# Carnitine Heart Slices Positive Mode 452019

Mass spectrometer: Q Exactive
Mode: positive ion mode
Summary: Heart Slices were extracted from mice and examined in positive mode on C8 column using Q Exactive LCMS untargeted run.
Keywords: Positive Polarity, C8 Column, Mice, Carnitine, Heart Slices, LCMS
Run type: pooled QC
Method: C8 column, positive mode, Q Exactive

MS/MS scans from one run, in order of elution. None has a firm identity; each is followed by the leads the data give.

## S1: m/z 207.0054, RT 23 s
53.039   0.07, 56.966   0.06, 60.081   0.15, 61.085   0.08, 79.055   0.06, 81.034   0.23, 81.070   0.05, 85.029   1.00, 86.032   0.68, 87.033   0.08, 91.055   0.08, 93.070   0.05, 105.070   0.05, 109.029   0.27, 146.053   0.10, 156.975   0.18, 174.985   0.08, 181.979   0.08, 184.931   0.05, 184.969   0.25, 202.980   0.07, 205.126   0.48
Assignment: Tentative composition C6H8O6P+. The call may need more than this one scan. Much of the strong signal is not assigned to this ion.

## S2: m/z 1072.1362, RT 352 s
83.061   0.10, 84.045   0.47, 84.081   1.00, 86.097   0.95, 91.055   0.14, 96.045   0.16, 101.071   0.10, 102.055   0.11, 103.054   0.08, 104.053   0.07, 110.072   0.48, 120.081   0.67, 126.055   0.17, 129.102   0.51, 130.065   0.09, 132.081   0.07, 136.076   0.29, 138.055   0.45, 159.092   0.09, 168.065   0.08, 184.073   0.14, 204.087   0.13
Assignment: By mass alone: 159.092 C10H11N2+, 132.081 C9H10N+, 130.065 C9H8N+, 120.081 C8H10N+, 110.072 C5H8N3+, 103.054 C8H7+, 102.055 C4H8NO2+, 101.071 C4H9N2O+, 96.045 C5H6NO+, 91.055 C7H7+, 86.097 C5H12N+, 84.081 C5H10N+, 84.045 C4H6NO+, 83.061 C4H7N2+.

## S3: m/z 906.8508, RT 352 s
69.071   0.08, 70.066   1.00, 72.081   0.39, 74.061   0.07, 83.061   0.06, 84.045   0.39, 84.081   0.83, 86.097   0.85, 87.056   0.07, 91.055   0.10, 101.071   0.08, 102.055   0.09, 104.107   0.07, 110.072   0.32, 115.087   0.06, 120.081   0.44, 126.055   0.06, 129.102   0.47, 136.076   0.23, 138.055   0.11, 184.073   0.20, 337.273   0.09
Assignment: By mass alone: 136.076 C8H10NO+, 129.102 C6H13N2O+, 120.081 C8H10N+, 115.087 C5H11N2O+, 110.072 C5H8N3+, 104.107 C5H14NO+, 102.055 C4H8NO2+, 101.071 C4H9N2O+, 91.055 C7H7+, 87.056 C3H7N2O+, 86.097 C5H12N+, 84.081 C5H10N+, 84.045 C4H6NO+, 83.061 C4H7N2+, 74.061 C3H8NO+, 72.081 C4H10N+, 70.066 C4H8N+, 69.071 C5H9+.

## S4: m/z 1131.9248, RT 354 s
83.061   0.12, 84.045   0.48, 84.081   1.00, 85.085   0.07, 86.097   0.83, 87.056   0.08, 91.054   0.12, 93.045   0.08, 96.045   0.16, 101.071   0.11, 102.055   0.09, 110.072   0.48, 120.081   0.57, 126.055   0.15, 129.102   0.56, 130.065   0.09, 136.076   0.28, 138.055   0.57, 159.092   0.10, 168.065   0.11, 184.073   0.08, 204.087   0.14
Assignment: By mass alone: 159.092 C10H11N2+, 136.076 C8H10NO+, 130.065 C9H8N+, 120.081 C8H10N+, 110.072 C5H8N3+, 102.055 C4H8NO2+, 101.071 C4H9N2O+, 96.045 C5H6NO+, 93.045 C5H5N2+, 91.054 C7H7+, 87.056 C3H7N2O+, 86.097 C5H12N+, 84.081 C5H10N+, 84.045 C4H6NO+, 83.061 C4H7N2+.

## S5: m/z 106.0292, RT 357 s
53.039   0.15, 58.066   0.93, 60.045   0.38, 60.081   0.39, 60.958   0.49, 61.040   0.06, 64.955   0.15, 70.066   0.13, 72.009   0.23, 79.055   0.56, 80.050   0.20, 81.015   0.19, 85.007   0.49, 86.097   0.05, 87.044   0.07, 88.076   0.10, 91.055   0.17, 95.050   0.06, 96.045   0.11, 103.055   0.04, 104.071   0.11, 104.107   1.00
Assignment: No annotation.

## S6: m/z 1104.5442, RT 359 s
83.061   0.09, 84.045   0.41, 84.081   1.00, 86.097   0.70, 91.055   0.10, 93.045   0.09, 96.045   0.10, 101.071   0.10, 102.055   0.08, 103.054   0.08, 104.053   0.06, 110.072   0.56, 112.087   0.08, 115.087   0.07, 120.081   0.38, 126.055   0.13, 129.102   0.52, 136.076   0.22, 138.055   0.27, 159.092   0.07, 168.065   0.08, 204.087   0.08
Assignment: By mass alone: 159.092 C10H11N2+, 136.076 C8H10NO+, 126.055 C6H8NO2+, 120.081 C8H10N+, 115.087 C5H11N2O+, 112.087 C5H10N3+, 110.072 C5H8N3+, 103.054 C8H7+, 102.055 C4H8NO2+, 101.071 C4H9N2O+, 96.045 C5H6NO+, 93.045 C5H5N2+, 91.055 C7H7+, 86.097 C5H12N+, 84.081 C5H10N+, 84.045 C4H6NO+, 83.061 C4H7N2+.

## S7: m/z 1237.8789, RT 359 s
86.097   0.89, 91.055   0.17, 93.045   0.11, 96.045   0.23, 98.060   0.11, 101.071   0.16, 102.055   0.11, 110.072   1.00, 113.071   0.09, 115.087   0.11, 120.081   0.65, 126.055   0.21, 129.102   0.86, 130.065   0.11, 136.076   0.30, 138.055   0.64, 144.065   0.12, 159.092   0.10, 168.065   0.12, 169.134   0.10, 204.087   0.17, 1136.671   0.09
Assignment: By mass alone: 159.092 C10H11N2+, 144.065 C6H10NO3+, 130.065 C9H8N+, 120.081 C8H10N+, 115.087 C5H11N2O+, 113.071 C5H9N2O+, 110.072 C5H8N3+, 102.055 C4H8NO2+, 101.071 C4H9N2O+, 98.060 C5H8NO+, 96.045 C5H6NO+, 93.045 C5H5N2+, 91.055 C7H7+, 86.097 C5H12N+.

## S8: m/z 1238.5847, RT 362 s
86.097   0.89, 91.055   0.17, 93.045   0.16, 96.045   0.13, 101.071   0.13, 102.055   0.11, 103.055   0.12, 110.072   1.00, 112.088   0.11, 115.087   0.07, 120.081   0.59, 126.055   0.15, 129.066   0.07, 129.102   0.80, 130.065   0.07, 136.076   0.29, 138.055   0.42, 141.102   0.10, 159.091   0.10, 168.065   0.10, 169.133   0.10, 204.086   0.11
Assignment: By mass alone: 159.091 C10H11N2+, 130.065 C9H8N+, 129.066 C5H9N2O2+, 120.081 C8H10N+, 115.087 C5H11N2O+, 110.072 C5H8N3+, 103.055 C8H7+, 102.055 C4H8NO2+, 101.071 C4H9N2O+, 96.045 C5H6NO+, 93.045 C5H5N2+, 91.055 C7H7+, 86.097 C5H12N+.

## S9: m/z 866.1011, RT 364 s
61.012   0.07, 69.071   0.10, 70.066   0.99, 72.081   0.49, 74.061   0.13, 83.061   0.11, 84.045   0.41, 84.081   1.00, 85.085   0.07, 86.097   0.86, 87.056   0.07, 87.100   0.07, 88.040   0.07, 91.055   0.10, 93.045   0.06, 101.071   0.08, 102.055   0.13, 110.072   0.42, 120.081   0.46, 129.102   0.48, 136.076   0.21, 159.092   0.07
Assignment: By mass alone: 159.092 C10H11N2+, 129.102 C6H13N2O+, 120.081 C8H10N+, 110.072 C5H8N3+, 102.055 C4H8NO2+, 101.071 C4H9N2O+, 93.045 C5H5N2+, 91.055 C7H7+, 88.040 C3H6NO2+, 87.056 C3H7N2O+, 86.097 C5H12N+, 84.081 C5H10N+, 84.045 C4H6NO+, 83.061 C4H7N2+, 74.061 C3H8NO+, 72.081 C4H10N+, 70.066 C4H8N+, 69.071 C5H9+.

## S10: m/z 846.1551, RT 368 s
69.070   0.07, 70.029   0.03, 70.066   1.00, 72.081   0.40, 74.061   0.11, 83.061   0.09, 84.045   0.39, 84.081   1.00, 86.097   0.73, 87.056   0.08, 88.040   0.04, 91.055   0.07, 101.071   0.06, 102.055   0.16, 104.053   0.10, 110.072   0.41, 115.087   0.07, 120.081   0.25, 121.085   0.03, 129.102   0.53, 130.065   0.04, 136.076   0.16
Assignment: By mass alone: 120.081 C8H10N+, 115.087 C5H11N2O+, 110.072 C5H8N3+, 102.055 C4H8NO2+, 101.071 C4H9N2O+, 91.055 C7H7+, 87.056 C3H7N2O+, 86.097 C5H12N+, 84.081 C5H10N+, 84.045 C4H6NO+, 83.061 C4H7N2+, 74.061 C3H8NO+, 72.081 C4H10N+, 70.066 C4H8N+, 69.070 C5H9+.

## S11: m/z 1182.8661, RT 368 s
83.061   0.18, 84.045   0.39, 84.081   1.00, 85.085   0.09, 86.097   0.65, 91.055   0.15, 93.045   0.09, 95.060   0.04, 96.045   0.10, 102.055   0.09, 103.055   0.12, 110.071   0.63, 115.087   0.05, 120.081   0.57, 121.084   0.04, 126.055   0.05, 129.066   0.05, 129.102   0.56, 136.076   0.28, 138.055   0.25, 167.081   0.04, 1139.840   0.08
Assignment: By mass alone: 138.055 C7H8NO2+, 120.081 C8H10N+, 110.071 C5H8N3+, 103.055 C8H7+, 102.055 C4H8NO2+, 96.045 C5H6NO+, 93.045 C5H5N2+, 91.055 C7H7+, 86.097 C5H12N+, 84.081 C5H10N+, 84.045 C4H6NO+, 83.061 C4H7N2+.

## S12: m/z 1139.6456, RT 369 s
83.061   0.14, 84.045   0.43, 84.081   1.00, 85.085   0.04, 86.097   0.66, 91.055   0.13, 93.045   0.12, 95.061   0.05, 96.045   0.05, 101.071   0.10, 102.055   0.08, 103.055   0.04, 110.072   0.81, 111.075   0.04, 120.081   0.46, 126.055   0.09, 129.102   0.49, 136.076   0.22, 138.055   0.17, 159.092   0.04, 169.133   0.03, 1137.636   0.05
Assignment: Tentative composition C55H87N12O14+. Confidence 0.58.
Assigned peaks: m/z 83.061 C4H7N2+; m/z 84.045 C4H6NO+; m/z 84.081 C5H10N+; m/z 86.097 C5H12N+; m/z 91.055 C7H7+; m/z 93.045 C5H5N2+; m/z 95.061 C5H7N2+; m/z 96.045 C5H6NO+; m/z 101.071 C4H9N2O+; m/z 102.055 C4H8NO2+; m/z 110.072 C5H8N3+; m/z 120.081 C8H10N+; m/z 126.055 C6H8NO2+; m/z 129.102 C6H13N2O+; m/z 136.076 C8H10NO+; m/z 138.055 C7H8NO2+

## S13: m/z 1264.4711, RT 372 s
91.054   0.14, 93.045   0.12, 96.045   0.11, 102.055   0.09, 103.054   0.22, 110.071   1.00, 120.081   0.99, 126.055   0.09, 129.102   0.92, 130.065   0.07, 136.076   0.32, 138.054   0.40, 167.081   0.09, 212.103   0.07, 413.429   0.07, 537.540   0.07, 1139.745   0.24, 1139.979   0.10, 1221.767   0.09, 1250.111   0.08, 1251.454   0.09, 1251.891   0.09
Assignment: By mass alone: 130.065 C9H8N+, 129.102 C6H13N2O+, 120.081 C8H10N+, 110.071 C5H8N3+, 103.054 C8H7+, 102.055 C4H8NO2+, 96.045 C5H6NO+, 93.045 C5H5N2+, 91.054 C7H7+.
